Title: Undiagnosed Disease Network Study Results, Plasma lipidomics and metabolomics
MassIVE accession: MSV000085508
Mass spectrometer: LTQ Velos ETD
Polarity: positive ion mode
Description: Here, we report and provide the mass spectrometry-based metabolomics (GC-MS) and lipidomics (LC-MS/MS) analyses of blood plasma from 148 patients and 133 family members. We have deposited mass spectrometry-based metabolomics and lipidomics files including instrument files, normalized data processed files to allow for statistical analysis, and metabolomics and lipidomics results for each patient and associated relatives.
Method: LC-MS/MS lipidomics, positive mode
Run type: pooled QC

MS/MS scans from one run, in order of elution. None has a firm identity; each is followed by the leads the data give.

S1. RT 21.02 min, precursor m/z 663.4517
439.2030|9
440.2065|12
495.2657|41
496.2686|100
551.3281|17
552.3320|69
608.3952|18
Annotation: [M+H]+ of C42H63O4P, probably Tris(2,4-di-tert-butylphenyl)phosphate, CC(C)(C)c1ccc(OP(=O)(Oc2ccc(C(C)(C)C)cc2C(C)(C)C)Oc2ccc(C(C)(C)C)cc2C(C)(C)C)c(C(C)(C)C)c1.

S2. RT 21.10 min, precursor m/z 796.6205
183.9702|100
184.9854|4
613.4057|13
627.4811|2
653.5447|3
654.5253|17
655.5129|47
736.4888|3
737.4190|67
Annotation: Ion formula probably C46H87NO7P+. A better scan would help confirm this. Some main peaks are unassigned, so the spectrum may be mixed.

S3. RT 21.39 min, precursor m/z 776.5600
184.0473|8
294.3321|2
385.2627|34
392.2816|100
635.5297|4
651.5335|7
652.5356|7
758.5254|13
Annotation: Ion formula probably C45H79NO7P+. A better scan would help confirm this.

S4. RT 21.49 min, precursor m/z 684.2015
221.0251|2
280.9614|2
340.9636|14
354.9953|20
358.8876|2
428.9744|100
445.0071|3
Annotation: Likely siloxane background ion. A better scan would help confirm this. Estimated probability 0.93.

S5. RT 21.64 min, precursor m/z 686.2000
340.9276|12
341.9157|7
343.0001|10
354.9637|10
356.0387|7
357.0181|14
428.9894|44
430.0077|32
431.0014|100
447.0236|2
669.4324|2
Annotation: Likely siloxane background ion. A better scan would help confirm this. Estimated probability 0.93.

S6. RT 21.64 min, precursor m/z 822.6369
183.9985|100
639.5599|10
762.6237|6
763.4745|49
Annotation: Ion formula probably C48H89NO7P+. A better scan would help confirm this.

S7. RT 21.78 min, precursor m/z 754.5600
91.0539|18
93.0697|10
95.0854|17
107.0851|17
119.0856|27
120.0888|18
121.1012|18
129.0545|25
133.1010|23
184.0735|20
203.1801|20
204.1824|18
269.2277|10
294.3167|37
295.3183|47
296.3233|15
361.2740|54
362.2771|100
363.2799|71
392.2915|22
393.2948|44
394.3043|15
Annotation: Small ions: 133.1010 C10H13+, 129.0545 C6H9O3+, 121.1012 C9H13+, 119.0856 C9H11+, 107.0851 C8H11+, 95.0854 C7H11+, 93.0697 C7H9+, 91.0539 C7H7+. Commonly read as 91.0539 (benzyl or tropylium), though other structures fit.

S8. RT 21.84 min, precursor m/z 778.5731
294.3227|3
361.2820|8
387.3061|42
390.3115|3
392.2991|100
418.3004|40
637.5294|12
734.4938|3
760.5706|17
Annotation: Composition C45H81NO7P+; not identified further. A better scan would help confirm this.
